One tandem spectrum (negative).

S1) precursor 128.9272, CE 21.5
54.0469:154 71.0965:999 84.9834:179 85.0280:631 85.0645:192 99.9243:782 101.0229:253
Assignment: Likely inorganic or metal-containing ion. This scan alone may not settle the call. Estimated probability 0.78. The spectrum may be mixed. Retention 8.2 min.

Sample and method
Organism or sample type: Solanum lycopersicum
Mass spectrometer: Thermo Q Exactive Plus Orbitrap
Preparation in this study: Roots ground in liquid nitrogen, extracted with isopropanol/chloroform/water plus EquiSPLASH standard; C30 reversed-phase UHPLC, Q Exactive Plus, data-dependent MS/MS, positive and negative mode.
Material: roots
Strain: Moneymaker
Method: C30 reversed phase, negative mode
Extract: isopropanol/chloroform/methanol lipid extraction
Treatment: hypoxia (48 h waterlogging)
Title: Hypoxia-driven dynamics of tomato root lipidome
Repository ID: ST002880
